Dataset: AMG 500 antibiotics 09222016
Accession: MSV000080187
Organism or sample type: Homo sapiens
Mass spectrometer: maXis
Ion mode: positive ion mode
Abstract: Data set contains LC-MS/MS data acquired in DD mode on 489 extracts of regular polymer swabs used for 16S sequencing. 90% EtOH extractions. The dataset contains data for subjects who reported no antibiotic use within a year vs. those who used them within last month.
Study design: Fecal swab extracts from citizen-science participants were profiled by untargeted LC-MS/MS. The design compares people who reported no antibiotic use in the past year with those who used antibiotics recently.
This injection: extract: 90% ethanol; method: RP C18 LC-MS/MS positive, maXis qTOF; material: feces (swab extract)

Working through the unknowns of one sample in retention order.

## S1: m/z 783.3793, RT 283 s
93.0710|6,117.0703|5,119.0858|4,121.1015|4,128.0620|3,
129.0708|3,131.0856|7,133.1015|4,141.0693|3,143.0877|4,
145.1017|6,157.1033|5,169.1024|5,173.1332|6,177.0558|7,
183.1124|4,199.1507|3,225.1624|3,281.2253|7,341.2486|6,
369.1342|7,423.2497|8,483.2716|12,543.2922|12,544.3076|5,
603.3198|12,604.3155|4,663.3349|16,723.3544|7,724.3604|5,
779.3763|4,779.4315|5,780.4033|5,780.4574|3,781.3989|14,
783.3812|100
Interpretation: Fragments with one fitting formula: 173.1332 C13H17+, 145.1017 C11H13+, 133.1015 C10H13+, 131.0856 C10H11+, 121.1015 C9H13+, 119.0858 C9H11+, 117.0703 C9H9+.

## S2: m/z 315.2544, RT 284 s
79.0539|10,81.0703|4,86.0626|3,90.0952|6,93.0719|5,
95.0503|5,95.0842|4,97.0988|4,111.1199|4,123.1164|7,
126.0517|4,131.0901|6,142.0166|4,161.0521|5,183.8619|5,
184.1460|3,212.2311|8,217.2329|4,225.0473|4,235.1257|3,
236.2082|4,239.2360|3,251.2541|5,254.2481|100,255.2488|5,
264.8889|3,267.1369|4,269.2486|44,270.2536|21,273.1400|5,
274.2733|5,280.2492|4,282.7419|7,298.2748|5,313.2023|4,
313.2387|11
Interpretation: Ion formula probably C18H35O4+. A better scan would help confirm this. Some main peaks are unassigned, so the spectrum may be mixed.

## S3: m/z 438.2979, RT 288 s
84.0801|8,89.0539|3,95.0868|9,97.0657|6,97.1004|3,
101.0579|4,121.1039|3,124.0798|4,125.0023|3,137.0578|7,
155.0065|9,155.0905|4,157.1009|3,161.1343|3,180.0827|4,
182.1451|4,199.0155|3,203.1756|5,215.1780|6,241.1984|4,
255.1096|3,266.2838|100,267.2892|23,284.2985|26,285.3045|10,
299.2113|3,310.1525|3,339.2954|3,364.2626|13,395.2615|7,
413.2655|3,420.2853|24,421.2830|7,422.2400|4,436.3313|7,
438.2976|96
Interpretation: Tentatively the lipid LPE O-16:1 (C21H44NO6P, [M+H]+). A better scan would help confirm this.
Annotated peaks: m/z 438.2976 C21H45NO6P+ precursor; m/z 364.2626 C18H39NO4P+ (C3H6O2 lost); m/z 266.2838 C18H36N+; m/z 97.0657 C6H9O+; m/z 84.0801 C5H10N+

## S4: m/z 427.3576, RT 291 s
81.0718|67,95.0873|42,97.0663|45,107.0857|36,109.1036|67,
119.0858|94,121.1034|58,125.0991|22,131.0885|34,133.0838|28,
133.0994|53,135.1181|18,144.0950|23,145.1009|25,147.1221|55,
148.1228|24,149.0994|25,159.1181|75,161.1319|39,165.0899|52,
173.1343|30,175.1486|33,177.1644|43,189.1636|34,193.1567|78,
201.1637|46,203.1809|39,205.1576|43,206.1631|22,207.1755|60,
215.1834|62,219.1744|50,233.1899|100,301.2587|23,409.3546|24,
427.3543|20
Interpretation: The ion is C29H47O2+. Some main peaks are unassigned, so the spectrum may be mixed.

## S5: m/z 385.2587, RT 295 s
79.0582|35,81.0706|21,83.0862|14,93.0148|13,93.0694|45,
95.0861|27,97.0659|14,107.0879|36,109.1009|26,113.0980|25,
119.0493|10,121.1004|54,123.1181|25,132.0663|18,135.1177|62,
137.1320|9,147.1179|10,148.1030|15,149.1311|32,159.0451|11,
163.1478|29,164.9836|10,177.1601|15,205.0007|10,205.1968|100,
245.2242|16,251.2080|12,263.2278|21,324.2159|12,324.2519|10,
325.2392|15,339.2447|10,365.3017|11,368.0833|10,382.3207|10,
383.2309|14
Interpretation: The ion is C21H37O6+. A better scan would help confirm this.

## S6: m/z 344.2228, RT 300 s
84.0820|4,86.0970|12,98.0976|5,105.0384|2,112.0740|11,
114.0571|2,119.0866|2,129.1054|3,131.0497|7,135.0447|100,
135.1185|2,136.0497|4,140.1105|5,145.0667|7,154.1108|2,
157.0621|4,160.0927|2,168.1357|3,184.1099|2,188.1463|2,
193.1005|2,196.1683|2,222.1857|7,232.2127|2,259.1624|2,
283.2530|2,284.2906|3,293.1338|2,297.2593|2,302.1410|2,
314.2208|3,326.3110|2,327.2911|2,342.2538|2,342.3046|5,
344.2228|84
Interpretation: Candidate ion formulas, none certain: C21H30NO3+ (score 0.52, explains 37%). Top candidate: [M+H]+ of C21H29NO3. If C21H30NO3+: main product ions: 222.1857 C14H24NO+, 135.0447 C8H7O2+, 131.0497 C9H7O+, 98.0976 C6H12N+, 86.0970 C5H12N+. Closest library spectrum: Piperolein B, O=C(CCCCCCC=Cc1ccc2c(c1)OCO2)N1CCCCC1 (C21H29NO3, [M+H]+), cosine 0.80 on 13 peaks; too weak to name it.

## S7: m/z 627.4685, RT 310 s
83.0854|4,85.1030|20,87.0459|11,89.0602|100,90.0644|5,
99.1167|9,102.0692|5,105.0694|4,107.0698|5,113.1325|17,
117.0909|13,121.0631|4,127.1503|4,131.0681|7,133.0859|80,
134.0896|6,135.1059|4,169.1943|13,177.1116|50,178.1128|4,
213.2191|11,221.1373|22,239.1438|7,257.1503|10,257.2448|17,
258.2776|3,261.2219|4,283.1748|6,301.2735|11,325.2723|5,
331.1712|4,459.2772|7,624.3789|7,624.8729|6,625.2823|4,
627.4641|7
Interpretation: [M+H]+ of C32H66O11; a weak lead is CCCCCCCCCCCCOCCOCCOCCOCCOCCOCCOCCOCCOCCOCCO or something close to it. Class: Organooxygen compounds.
Possible structures for C32H66O11 [M+H]+ (probability): 0.31 CCCCCCCCCCCCOCCOCCOCCOCCOCCOCCOCCOCCOCCOCCO; 0.69 something else
Annotated peaks: m/z 627.4641 C32H67O11+ precursor; m/z 301.2735 C18H37O3+; m/z 283.1748 C12H27O7+; m/z 239.1438 C17H19O+; m/z 177.1116 C8H17O4+; m/z 133.0859 C6H13O3+; m/z 117.0909 C6H13O2+; m/z 113.1325 C8H17+; m/z 107.0698 C4H11O3+; m/z 99.1167 C7H15+; m/z 89.0602 C4H9O2+; m/z 83.0854 C6H11+

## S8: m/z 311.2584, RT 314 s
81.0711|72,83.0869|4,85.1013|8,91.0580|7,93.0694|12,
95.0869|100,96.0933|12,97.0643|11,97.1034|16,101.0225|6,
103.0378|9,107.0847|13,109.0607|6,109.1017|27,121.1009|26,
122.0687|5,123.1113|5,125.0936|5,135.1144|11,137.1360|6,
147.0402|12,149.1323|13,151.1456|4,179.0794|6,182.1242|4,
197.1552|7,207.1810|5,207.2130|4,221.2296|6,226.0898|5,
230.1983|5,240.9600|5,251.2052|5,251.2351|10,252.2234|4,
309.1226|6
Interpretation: The ion is C19H35O3+. A better scan would help confirm this.

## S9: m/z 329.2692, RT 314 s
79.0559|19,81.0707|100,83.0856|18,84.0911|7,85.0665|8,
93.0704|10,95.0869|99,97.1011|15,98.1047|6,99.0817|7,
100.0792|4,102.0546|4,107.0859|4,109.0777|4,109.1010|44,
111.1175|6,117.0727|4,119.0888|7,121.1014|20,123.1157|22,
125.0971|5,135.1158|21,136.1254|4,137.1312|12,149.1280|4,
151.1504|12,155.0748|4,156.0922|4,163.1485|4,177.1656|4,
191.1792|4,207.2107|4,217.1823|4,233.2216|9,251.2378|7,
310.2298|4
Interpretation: Ion formula probably C19H37O4+. This spectrum alone may not be enough to confirm it.
Annotated peaks: m/z 251.2378 C17H31O+ (C2H6O3 lost); m/z 163.1485 C12H19+; m/z 125.0971 C8H13O+; m/z 121.1014 C9H13+; m/z 111.1175 C8H15+; m/z 109.1010 C8H13+; m/z 97.1011 C7H13+; m/z 93.0704 C7H9+; m/z 83.0856 C6H11+; m/z 81.0707 C6H9+

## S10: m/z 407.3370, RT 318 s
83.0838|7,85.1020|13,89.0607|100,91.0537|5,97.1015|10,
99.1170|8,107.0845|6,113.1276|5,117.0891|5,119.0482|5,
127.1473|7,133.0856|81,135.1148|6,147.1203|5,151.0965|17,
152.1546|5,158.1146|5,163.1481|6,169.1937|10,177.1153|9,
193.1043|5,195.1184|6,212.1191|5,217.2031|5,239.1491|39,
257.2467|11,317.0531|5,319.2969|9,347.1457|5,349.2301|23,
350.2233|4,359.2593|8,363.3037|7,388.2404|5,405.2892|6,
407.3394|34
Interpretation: [M+H]+ of C22H46O6; a weak lead is Laureth-5, CCCCCCCCCCCCOCCOCCOCCOCCOCCO or something close to it. A better scan would help confirm this.
Possible structures for C22H46O6 [M+H]+ (probability): 0.29 Laureth-5, CCCCCCCCCCCCOCCOCCOCCOCCOCCO; 0.04 CCCCCCCC(C)CCCOCCOCCOCCOCCOCCO; 0.04 CCCCCCCCCC(C)COCCOCCOCCOCCOCCO; 0.03 CCCC(C)CCCCCCCOCCOCCOCCOCCOCCO; 0.03 CCCCCCCCC(C)CCOCCOCCOCCOCCOCCO; 0.57 something else
Annotated peaks: m/z 407.3394 C22H47O6+ precursor; m/z 239.1491 C10H23O6+; m/z 163.1481 C12H19+; m/z 151.0965 C6H15O4+; m/z 99.1170 C7H15+; m/z 97.1015 C7H13+; m/z 91.0537 C7H7+; m/z 85.1020 C6H13+

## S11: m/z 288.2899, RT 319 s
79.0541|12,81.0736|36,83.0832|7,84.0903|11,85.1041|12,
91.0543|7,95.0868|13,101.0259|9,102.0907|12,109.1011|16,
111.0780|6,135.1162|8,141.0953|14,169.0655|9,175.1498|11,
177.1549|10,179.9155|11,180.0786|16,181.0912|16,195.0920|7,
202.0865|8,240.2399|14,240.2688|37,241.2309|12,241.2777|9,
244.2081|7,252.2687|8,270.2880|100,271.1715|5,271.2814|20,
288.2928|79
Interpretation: Fragments with one fitting formula: 79.0541 C6H7+.

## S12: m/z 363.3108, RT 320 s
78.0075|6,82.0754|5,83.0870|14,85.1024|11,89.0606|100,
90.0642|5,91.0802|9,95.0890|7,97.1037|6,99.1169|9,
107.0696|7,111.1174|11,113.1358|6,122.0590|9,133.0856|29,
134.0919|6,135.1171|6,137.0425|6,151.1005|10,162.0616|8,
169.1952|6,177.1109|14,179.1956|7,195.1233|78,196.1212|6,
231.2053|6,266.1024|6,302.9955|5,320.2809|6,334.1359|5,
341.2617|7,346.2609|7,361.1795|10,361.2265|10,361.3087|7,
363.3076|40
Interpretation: [M+H]+ of C20H42O5; a weak lead is 3,6,9,12-Tetraoxatetracosan-1-ol, CCCCCCCCCCCCOCCOCCOCCOCCO or something close to it. A better scan would help confirm this.
Possible structures for C20H42O5 [M+H]+ (probability): 0.27 3,6,9,12-Tetraoxatetracosan-1-ol, CCCCCCCCCCCCOCCOCCOCCOCCO; 0.03 2-[2-[2-[2-(3-methylundecoxy)ethoxy]ethoxy]ethoxy]ethanol, CCCCCCCCC(C)CCOCCOCCOCCOCCO; 0.70 something else
Annotated peaks: m/z 363.3076 C20H43O5+ precursor; m/z 195.1233 C8H19O5+; m/z 169.1952 C12H25+; m/z 135.1171 C10H15+; m/z 111.1174 C8H15+; m/z 107.0696 C4H11O3+; m/z 99.1169 C7H15+

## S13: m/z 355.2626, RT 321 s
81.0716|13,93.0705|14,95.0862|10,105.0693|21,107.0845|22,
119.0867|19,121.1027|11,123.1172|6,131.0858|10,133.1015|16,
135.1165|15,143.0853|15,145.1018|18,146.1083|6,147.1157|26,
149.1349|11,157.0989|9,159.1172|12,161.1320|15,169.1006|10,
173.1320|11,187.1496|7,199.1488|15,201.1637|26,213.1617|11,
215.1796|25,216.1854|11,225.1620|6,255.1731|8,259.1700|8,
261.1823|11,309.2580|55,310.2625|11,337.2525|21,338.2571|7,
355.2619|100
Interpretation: Likely formula C24H38O4 ([M+H-2H2O]+, ion C24H35O2+).
Possible structures for C24H38O4 [M+H-2H2O]+ (probability): 0.25 12-Ketolithocholic acid, CC(CCC(=O)O)C1CCC2C3CCC4CC(O)CCC4(C)C3CC(=O)C12C; 0.75 something else
Annotated peaks: m/z 355.2619 C24H35O2+ precursor; m/z 337.2525 C24H33O+ (H2O lost); m/z 309.2580 C23H33+ (CH2O2 lost); m/z 259.1700 C17H23O2+ (C7H12 lost); m/z 215.1796 C16H23+; m/z 201.1637 C15H21+; m/z 199.1488 C15H19+; m/z 173.1320 C13H17+; m/z 169.1006 C13H13+; m/z 161.1320 C12H17+; m/z 159.1172 C12H15+; m/z 146.1083 C11H14+•; m/z 145.1018 C11H13+; m/z 143.0853 C11H11+; m/z 135.1165 C10H15+; m/z 133.1015 C10H13+; m/z 131.0858 C10H11+; m/z 123.1172 C9H15+; m/z 119.0867 C9H11+; m/z 105.0693 C8H9+; m/z 95.0862 C7H11+; m/z 93.0705 C7H9+

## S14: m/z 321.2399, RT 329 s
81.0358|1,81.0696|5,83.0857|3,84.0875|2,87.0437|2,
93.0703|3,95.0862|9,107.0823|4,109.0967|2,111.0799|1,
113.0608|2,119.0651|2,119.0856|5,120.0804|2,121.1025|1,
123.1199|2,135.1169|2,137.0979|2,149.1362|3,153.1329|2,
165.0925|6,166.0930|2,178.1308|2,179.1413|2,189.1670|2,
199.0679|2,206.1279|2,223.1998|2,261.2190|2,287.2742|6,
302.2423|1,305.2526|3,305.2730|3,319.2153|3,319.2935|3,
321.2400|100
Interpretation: Neutral losses: C2H4O2 to 261.2190. Fragments with one fitting formula: 119.0856 C9H11+, 95.0862 C7H11+, 93.0703 C7H9+, 87.0437 C4H7O2+, 83.0857 C6H11+, 81.0696 C6H9+.

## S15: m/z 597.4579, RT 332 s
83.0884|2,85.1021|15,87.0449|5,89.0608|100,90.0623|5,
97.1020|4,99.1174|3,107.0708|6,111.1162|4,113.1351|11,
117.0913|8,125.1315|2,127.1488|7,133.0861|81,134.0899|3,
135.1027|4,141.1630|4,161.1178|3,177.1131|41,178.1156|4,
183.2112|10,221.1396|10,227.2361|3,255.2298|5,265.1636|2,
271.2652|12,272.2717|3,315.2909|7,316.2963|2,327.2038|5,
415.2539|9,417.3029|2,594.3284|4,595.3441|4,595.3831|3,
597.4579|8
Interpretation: Likely formula C31H64O10 ([M+H]+, ion C31H65O10+). Class: Organooxygen compounds. A better scan would help confirm this.
Possible structures for C31H64O10 [M+H]+ (probability): 0.23 CCCCCCCCCCCCCOCCOCCOCCOCCOCCOCCOCCOCCOCCO; 0.04 CC(C)CCCCCCCCCCOCCOCCOCCOCCOCCOCCOCCOCCOCCO; 0.03 CCCCCCCCCCC(C)COCCOCCOCCOCCOCCOCCOCCOCCOCCO; 0.70 something else
Annotated peaks: m/z 597.4579 C31H65O10+ precursor; m/z 415.2539 C18H39O10+; m/z 221.1396 C10H21O5+; m/z 183.2112 C13H27+; m/z 177.1131 C8H17O4+; m/z 133.0861 C6H13O3+; m/z 127.1488 C9H19+; m/z 117.0913 C6H13O2+; m/z 111.1162 C8H15+; m/z 107.0708 C4H11O3+; m/z 97.1020 C7H13+; m/z 89.0608 C4H9O2+; m/z 87.0449 C4H7O2+; m/z 85.1021 C6H13+

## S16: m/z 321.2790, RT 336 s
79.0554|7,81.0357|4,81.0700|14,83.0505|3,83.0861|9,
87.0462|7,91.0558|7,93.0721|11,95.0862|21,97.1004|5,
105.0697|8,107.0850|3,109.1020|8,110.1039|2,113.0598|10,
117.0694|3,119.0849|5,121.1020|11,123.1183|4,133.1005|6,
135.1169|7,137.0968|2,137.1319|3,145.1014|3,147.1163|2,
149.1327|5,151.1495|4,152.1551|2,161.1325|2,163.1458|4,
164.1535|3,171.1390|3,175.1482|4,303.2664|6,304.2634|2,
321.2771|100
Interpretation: Fragments with one fitting formula: 161.1325 C12H17+, 149.1327 C11H17+, 137.0968 C9H13O+, 135.1169 C10H15+, 113.0598 C6H9O2+, 105.0697 C8H9+, 95.0862 C7H11+, 83.0861 C6H11+, 81.0700 C6H9+.
